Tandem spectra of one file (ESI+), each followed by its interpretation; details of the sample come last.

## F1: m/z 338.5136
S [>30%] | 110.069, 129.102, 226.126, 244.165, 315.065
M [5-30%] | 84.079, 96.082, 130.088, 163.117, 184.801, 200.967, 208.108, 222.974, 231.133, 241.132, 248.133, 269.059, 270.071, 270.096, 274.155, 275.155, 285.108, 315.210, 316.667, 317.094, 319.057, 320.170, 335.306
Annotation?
By mass alone: 96.082 C6H10N+, 84.079 C5H10N+. RT = 666 s

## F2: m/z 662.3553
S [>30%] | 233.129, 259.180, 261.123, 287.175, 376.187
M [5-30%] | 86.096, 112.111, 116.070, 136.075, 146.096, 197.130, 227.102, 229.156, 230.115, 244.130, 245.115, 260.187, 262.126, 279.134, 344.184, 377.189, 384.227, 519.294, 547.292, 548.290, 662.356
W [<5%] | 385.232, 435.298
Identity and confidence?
By mass alone: 116.070 C5H10NO2+, 112.111 C7H14N+, 86.096 C5H12N+. RT = 184 s

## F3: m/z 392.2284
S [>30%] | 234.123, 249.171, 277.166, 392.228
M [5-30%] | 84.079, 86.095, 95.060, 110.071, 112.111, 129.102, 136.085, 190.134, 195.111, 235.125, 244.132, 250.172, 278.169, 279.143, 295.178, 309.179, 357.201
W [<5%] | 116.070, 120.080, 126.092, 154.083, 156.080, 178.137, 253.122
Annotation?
By mass alone: 112.111 C7H14N+, 95.060 C5H7N2+, 86.095 C5H12N+, 84.079 C5H10N+. RT = 53 s

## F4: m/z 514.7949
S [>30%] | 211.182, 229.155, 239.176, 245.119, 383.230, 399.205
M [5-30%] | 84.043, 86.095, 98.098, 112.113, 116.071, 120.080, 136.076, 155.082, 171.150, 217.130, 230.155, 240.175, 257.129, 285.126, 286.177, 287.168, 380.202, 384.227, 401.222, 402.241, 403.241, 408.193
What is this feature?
By mass alone: 171.150 C9H19N2O+, 116.071 C5H10NO2+, 112.113 C7H14N+, 86.095 C5H12N+. RT = 186 s

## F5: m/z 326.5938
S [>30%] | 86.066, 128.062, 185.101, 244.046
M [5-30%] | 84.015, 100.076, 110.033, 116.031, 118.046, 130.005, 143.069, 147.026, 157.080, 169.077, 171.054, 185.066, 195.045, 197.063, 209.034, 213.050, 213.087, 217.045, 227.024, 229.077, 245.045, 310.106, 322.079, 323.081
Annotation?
By mass alone: 110.033 C4H4N3O+, 100.076 C5H10NO+. RT = 148 s

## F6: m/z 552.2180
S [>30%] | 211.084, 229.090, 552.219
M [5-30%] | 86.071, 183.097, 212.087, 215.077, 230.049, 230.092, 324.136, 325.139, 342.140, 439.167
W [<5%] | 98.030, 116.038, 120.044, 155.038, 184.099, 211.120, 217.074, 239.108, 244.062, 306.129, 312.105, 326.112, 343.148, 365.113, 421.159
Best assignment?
Ranked ion formulas (unconfirmed): C25H34N3O11+, score 0.30. RT = 166 s

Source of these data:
Sample origin: Escherichia coli
Instrument: maXis 4G
Study design: Bacterial community cultures and isolates grown from American Gut stool swabs dominated by bloom organisms (mostly E. coli) were profiled by LC-MS of supernatants. The study asks which molecules overlap between cultured blooms and stool samples.
Material: culture supernatant
Extract: solid-phase extraction, methanol eluate
Medium: tryptic soy broth
Title: AMG Bloom Attack
Tags: bacteria, cultures, bloom
Accession: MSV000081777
